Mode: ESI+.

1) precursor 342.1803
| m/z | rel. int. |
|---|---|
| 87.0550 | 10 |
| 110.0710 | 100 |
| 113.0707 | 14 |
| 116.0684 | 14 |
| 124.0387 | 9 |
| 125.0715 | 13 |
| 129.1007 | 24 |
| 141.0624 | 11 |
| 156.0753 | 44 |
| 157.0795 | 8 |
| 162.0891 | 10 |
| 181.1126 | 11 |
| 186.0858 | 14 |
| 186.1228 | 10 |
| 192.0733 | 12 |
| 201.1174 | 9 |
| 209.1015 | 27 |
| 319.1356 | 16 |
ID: Small ions: 125.0715 C6H9N2O+, 113.0707 C5H9N2O+, 87.0550 C3H7N2O+. RT 165 s.

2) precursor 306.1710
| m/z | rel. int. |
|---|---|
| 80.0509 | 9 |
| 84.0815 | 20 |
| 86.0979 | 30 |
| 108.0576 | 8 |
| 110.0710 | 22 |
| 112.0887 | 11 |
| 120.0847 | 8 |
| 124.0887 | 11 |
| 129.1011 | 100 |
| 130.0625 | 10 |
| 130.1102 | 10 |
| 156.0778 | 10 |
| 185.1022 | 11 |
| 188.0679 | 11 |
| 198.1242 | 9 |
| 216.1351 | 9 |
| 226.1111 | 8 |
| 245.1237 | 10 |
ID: Small ions: 84.0815 C5H10N+. Possible markers: 84.0815 (lysine or pipecolate immonium). RT 167 s.

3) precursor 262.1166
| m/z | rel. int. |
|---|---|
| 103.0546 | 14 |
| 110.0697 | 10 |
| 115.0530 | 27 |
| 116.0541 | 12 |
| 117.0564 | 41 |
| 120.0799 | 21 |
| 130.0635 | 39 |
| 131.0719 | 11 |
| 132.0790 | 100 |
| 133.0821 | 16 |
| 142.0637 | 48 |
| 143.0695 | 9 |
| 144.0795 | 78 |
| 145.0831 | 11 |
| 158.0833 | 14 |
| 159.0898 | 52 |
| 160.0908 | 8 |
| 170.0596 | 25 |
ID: [M+H]+ of C13H15N3O3; probably Trp-gly, NC(Cc1c[nH]c2ccccc12)C(=O)NCC(=O)O or a near isomer. Likely class: Carboxylic acids and derivatives. RT 170 s.
Peak assignments: 170.0596 C11H8NO+ (C2H8N2O2 lost); 159.0898 C10H11N2+; 144.0795 C10H10N+; 142.0637 C10H8N+; 132.0790 C9H10N+; 130.0635 C9H8N+; 115.0530 C9H7+; 110.0697 C5H8N3+; 103.0546 C8H7+
Structure candidates for C13H15N3O3 [M+H]+, most likely first: Trp-gly, NC(Cc1c[nH]c2ccccc12)C(=O)NCC(=O)O, p=0.85; none of these, p=0.15

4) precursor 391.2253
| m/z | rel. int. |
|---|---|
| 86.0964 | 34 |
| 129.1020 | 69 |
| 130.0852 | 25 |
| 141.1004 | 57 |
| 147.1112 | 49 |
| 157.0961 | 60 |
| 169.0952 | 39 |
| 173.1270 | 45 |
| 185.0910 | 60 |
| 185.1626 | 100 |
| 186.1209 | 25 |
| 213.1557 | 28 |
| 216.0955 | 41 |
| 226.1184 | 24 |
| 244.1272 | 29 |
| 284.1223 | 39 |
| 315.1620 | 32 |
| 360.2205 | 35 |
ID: Small ions: 147.1112 C6H15N2O2+, 86.0964 C5H12N+. Possible markers: 86.0964 (leucine or isoleucine immonium). RT 171 s.

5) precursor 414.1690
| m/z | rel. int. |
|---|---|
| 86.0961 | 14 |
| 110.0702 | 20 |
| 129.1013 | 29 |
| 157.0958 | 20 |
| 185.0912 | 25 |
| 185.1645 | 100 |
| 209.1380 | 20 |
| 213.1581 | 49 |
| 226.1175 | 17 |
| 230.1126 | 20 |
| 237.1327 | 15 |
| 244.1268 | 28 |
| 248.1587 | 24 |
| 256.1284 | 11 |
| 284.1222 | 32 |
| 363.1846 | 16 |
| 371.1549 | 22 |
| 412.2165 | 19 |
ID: Small ions: 86.0961 C5H12N+. Ranked ion formulas (unconfirmed): C14H28N3O11+, score 0.09. RT 171 s.

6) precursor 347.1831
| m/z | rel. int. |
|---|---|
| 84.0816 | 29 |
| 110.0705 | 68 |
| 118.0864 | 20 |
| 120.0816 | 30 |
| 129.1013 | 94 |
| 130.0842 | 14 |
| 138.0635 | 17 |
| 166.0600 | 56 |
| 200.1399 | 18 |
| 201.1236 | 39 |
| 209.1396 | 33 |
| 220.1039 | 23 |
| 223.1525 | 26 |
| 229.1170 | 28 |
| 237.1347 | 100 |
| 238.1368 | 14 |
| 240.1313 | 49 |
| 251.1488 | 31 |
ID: Small ions: 118.0864 C5H12NO2+, 84.0816 C5H10N+. Possible markers: 84.0816 (lysine or pipecolate immonium). RT 172 s.

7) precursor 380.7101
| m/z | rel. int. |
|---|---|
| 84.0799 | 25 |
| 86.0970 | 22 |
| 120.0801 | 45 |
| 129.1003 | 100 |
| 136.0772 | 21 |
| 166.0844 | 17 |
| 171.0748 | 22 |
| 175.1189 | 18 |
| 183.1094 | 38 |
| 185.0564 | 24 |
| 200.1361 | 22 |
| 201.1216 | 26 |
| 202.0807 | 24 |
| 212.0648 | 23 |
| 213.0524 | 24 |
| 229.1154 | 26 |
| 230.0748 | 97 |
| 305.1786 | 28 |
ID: Small ions: 86.0970 C5H12N+, 84.0799 C5H10N+. Possible markers: 84.0799 (lysine or pipecolate immonium). RT 173 s.

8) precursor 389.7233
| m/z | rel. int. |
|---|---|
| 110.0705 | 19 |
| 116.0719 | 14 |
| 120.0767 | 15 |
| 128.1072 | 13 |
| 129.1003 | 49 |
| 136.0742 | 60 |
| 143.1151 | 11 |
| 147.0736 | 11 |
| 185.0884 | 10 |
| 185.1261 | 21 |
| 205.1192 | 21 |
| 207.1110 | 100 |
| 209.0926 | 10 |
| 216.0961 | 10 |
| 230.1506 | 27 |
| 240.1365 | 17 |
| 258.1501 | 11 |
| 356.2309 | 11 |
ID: Small ions: 128.1072 C7H14NO+. RT 174 s.

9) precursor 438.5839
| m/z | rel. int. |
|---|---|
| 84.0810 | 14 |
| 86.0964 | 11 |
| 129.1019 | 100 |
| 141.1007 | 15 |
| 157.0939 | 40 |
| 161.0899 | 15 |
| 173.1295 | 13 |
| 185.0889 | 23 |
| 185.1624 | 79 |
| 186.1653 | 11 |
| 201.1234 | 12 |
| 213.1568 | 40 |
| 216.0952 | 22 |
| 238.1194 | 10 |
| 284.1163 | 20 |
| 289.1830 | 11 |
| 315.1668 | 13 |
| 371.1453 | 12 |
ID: Small ions: 161.0899 C6H13N2O3+, 86.0964 C5H12N+, 84.0810 C5H10N+. RT 175 s.

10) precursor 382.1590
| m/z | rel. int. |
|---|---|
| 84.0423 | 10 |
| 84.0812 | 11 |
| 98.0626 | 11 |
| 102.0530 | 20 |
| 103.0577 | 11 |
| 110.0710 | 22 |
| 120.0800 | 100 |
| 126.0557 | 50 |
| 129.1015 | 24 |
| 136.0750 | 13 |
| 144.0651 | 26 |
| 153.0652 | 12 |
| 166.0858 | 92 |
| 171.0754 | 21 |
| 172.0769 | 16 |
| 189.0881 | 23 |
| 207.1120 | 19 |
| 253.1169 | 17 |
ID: Ion formula probably C17H24N3O7+. RT 175 s.
Peak assignments: 253.1169 C12H17N2O4+; 207.1120 C11H15N2O2+; 171.0754 C7H11N2O3+; 166.0858 C9H12NO2+; 153.0652 C7H9N2O2+; 144.0651 C6H10NO3+; 136.0750 C8H10NO+; 129.1015 C6H13N2O+; 126.0557 C6H8NO2+; 110.0710 C5H8N3+; 84.0812 C5H10N+
Structure candidates for C17H23N3O7 [M+H]+, most likely first: Glu-Ser-Phe, NC(CCC(=O)O)C(=O)NC(CO)C(=O)NC(Cc1ccccc1)C(=O)O, p=0.16; Ser-Glu-Phe, NC(CO)C(=O)NC(CCC(=O)O)C(=O)NC(Cc1ccccc1)C(=O)O, p=0.13; Phe-Glu-Ser, NC(Cc1ccccc1)C(=O)NC(CCC(=O)O)C(=O)NC(CO)C(=O)O, p=0.04; Asp-Thr-Phe, CC(O)C(NC(=O)C(N)CC(=O)O)C(=O)NC(Cc1ccccc1)C(=O)O, p=0.04; none of these, p=0.63

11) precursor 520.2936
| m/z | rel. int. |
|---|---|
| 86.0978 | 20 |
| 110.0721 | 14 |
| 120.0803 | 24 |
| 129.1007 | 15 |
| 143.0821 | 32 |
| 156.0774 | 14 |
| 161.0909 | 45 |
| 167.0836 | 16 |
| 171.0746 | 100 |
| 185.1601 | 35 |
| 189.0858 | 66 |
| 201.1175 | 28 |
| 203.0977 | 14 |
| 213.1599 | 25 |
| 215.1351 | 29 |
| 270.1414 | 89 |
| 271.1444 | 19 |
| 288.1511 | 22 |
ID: Ion formula probably C22H42N5O9+. RT 178 s.
Peak assignments: 288.1511 C7H22N5O7+; 213.1599 C11H21N2O2+; 189.0858 C7H13N2O4+; 171.0746 C7H11N2O3+; 167.0836 C13H11+; 161.0909 C6H13N2O3+; 143.0821 C6H11N2O2+; 129.1007 C6H13N2O+
Structure candidates for C22H41N5O9 [M+H]+, most likely first: Seryl-Threonyl-Valyl-Leucyl-Threonine, CC(C)CC(NC(=O)C(NC(=O)C(NC(=O)C(N)CO)C(C)O)C(C)C)C(=O)NC(C(=O)O)C(C)O, p=0.10; CCC(C)C(NC(=O)C(NC(=O)C(N)C(C)O)C(C)C)C(=O)NC(CO)C(=O)NC(C(=O)O)C(C)O, p=0.05; CCC(C)C(NC(=O)C(NC(=O)C(NC(=O)C(NC(=O)C(N)CO)C(C)O)C(C)C)C(C)O)C(=O)O (in silico), p=0.04; none of these, p=0.81

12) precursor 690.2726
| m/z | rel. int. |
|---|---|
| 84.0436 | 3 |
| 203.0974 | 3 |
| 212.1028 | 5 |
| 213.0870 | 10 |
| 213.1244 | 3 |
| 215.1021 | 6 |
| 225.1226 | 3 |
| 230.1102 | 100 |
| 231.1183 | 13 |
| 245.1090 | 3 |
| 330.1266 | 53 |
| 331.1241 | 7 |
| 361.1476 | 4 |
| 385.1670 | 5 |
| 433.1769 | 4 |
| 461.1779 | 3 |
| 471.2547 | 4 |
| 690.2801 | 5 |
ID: C27H44N7O12S+; most likely C27H43N7O12S as [M+H]+. No structure assigned. Likely class: Carboxylic acids and derivatives. RT 178 s.
Peak assignments: 690.2801 C27H44N7O12S+ (precursor); 212.1028 C9H14N3O3+
Structure candidates for C27H43N7O12S [M+H]+, most likely first: CSCCC(NC(=O)C(CC(=O)O)NC(=O)C(NC(=O)C(N)CC(=O)O)C(C)C)C(=O)N1CCCC1C(=O)NC(CC(N)=O)C(=O)O (in silico), p=0.11; none of these, p=0.89

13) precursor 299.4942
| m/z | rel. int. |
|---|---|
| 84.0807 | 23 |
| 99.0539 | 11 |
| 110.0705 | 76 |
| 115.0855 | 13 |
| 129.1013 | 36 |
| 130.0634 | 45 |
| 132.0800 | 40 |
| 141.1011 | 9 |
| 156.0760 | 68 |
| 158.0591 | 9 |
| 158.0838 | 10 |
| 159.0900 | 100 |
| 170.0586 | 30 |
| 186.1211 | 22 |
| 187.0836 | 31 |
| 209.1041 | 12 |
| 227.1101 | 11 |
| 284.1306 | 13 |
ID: Small ions: 84.0807 C5H10N+. Possible markers: 84.0807 (lysine or pipecolate immonium). RT 179 s.

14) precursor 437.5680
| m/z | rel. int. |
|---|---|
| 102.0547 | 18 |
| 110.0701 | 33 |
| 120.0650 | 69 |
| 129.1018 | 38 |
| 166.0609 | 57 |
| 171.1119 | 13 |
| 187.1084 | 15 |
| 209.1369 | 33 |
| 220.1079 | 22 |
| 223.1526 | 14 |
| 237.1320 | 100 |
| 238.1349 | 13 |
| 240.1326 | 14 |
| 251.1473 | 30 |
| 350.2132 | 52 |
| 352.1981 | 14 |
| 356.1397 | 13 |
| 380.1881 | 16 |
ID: Small ions: 102.0547 C4H8NO2+. RT 179 s.

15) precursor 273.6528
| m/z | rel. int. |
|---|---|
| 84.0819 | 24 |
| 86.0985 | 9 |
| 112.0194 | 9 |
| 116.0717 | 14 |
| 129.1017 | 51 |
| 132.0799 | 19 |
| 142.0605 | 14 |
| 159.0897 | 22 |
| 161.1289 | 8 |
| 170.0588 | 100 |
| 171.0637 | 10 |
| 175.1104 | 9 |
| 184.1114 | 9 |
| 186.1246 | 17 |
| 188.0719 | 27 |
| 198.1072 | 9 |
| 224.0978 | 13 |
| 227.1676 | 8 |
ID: No confident match or formula. RT 179 s.

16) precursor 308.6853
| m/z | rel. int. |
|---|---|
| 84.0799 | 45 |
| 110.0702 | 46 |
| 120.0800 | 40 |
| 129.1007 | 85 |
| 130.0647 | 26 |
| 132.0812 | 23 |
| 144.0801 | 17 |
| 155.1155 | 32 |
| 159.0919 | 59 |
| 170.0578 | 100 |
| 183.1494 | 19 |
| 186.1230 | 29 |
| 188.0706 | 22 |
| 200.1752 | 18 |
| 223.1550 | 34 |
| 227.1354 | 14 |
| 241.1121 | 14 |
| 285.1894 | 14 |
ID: Small ions: 84.0799 C5H10N+. Possible markers: 84.0799 (lysine or pipecolate immonium). RT 180 s.

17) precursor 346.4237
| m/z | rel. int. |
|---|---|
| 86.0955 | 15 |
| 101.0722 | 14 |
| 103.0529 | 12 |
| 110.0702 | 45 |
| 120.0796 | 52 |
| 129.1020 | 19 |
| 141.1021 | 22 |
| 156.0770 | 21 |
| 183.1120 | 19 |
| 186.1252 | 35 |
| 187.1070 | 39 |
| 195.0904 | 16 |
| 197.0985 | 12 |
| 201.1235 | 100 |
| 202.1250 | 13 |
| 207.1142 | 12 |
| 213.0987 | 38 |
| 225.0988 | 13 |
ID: Small ions: 86.0955 C5H12N+. RT 181 s.

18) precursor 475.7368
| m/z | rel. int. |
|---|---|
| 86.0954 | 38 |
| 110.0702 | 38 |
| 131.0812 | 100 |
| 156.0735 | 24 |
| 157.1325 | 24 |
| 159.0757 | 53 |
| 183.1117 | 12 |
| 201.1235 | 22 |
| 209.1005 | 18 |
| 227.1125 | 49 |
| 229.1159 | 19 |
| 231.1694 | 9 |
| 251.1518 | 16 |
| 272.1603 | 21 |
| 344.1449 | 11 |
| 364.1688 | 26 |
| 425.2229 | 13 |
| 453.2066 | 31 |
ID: Small ions: 86.0954 C5H12N+. Possible markers: 86.0954 (leucine or isoleucine immonium). RT 182 s.

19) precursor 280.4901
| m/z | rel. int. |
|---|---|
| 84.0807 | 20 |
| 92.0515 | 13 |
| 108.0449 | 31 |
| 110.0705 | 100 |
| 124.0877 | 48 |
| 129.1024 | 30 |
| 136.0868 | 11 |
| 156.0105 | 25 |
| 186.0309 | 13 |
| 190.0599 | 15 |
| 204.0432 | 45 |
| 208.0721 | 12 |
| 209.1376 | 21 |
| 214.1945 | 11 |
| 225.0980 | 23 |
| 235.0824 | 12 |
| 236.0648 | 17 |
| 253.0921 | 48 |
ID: No annotation. RT 183 s.

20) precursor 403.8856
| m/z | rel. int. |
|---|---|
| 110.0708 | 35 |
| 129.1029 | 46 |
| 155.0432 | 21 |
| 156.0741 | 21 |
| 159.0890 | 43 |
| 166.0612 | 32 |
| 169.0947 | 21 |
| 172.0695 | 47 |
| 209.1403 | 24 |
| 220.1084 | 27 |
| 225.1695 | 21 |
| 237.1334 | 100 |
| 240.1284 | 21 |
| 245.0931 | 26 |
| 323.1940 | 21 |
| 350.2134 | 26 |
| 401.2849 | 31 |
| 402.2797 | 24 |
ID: Small ions: 172.0695 C6H10N3O3+, 129.1029 C6H13N2O+. RT 183 s.

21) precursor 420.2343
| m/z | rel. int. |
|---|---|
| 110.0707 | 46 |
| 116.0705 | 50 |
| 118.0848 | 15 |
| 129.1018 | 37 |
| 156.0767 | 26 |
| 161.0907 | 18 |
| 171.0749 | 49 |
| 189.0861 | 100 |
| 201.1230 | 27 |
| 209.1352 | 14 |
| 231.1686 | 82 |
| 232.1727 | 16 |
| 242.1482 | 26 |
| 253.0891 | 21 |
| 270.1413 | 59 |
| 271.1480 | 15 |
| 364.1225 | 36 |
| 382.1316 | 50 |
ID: Small ions: 161.0907 C6H13N2O3+, 118.0848 C5H12NO2+, 116.0705 C5H10NO2+. RT 183 s.

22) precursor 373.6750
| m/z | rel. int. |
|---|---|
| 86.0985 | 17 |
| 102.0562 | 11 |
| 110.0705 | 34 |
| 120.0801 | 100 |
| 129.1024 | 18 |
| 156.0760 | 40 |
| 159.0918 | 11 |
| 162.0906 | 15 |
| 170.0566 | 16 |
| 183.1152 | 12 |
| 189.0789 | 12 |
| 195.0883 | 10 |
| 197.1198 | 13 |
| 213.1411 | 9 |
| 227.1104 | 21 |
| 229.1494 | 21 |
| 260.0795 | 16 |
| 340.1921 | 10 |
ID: Small ions: 129.1024 C6H13N2O+. RT 184 s.

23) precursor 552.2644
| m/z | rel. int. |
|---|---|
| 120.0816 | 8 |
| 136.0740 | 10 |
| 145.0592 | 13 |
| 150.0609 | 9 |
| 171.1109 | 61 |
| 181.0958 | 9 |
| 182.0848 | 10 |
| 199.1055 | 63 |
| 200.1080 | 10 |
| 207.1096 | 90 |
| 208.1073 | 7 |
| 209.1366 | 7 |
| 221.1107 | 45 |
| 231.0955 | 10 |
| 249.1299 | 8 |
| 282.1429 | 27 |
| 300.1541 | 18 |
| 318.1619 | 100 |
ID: C25H38N5O9+; most likely C25H37N5O9 as [M+H]+. No structure assigned. RT 185 s.
Peak assignments: 300.1541 C13H22N3O5+; 282.1429 C13H20N3O4+; 231.0955 C9H15N2O5+; 209.1366 C9H21O5+; 208.1073 C10H14N3O2+; 181.0958 C9H13N2O2+; 171.1109 C8H15N2O2+; 145.0592 C5H9N2O3+; 136.0740 C8H10NO+
Structure candidates for C25H37N5O9 [M+H]+, most likely first: CC(O)C(NC(=O)C(NC(=O)C1CCCN1C(=O)C(Cc1ccccc1)NC(=O)C(N)CO)C(C)O)C(=O)O (in silico), p=0.19; none of these, p=0.81

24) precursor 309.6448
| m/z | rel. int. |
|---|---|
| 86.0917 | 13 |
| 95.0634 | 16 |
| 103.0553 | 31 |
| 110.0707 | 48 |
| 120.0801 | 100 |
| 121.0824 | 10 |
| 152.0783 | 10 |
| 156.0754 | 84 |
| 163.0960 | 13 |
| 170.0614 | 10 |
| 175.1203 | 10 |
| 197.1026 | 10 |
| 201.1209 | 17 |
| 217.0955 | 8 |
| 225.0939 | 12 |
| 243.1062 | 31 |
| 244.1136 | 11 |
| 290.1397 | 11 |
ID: Not annotated. RT 186 s.

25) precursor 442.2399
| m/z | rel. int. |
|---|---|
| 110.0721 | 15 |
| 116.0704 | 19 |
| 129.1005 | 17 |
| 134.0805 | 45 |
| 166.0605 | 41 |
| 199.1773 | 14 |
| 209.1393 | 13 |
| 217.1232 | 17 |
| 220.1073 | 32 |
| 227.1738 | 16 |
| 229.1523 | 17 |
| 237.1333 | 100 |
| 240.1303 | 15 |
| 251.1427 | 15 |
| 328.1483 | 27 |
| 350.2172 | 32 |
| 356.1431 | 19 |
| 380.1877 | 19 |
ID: Small ions: 134.0805 C5H12NO3+, 116.0704 C5H10NO2+. RT 187 s.

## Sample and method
The study covers: Homo sapiens, Bacteria
Acquired on: Orbitrap Fusion
Preparation in this study: Fecal samples; TMT MS3 quantitative proteomics on Orbitrap Fusion; metabolomics by LC-MS/MS on Bruker Maxis qTOF.
Study design: Fecal samples from patients with ulcerative colitis of varying endoscopic severity were profiled by metabolomics and TMT metaproteomics. The design compares severity groups (UC 1 to 5) based on clinical endoscopic scores.
Study: UC Severity Multiomics MSV000082094
